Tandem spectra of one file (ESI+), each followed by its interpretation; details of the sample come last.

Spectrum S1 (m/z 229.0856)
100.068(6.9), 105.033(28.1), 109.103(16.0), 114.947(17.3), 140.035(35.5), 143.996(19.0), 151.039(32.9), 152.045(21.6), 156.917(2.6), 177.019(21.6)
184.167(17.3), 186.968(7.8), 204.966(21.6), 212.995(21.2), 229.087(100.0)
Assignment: Ion formula C14H13O3+; adduct and structure open. A better scan would help confirm this. Some main peaks are unassigned, so the spectrum may be mixed. tR 237 s.

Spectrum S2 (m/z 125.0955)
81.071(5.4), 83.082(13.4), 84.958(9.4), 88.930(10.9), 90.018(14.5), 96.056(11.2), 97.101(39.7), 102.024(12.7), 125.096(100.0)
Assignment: Best ion formula, uncertain: C8H13O+. A better scan would help confirm this. tR 240 s.

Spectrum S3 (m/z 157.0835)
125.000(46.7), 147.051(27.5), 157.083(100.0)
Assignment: Best ion formula, uncertain: C6H14NaO3+. Another ion of the same compound would help confirm this. tR 240 s.

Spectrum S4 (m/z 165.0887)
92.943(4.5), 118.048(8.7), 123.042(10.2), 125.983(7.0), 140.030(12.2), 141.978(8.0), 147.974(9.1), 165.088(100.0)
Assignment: Best ion formula, uncertain: C8H14NaO2+. Another ion of the same compound would help confirm this. tR 241 s.

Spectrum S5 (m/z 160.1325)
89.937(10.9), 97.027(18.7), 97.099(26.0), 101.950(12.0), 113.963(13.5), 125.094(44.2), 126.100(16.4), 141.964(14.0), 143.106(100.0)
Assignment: Ion formula C8H18NO2+; adduct and structure open. tR 243 s.

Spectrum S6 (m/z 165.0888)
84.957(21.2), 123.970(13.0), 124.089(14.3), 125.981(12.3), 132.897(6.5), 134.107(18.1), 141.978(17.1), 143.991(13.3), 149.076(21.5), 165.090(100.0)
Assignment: Best ion formula, uncertain: C8H14NaO2+. Another ion of the same compound would help confirm this. Some main peaks are unassigned, so the spectrum may be mixed. tR 244 s.

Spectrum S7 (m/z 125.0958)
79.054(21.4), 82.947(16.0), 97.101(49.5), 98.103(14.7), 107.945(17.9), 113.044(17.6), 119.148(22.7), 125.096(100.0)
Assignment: Best ion formula, uncertain: C8H13O+. tR 244 s.

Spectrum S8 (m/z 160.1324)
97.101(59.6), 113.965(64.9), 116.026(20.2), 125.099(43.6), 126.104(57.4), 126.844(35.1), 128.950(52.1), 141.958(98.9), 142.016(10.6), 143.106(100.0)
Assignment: Best ion formula, uncertain: C8H18NO2+. tR 244 s.

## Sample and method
Source given for the study: Homo sapiens
MS platform: maXis
Run details: material: personal beauty product; method: UPLC-Q-TOF maXis positive mode
Title: Personal Beauty products used during T0 and T7-T9
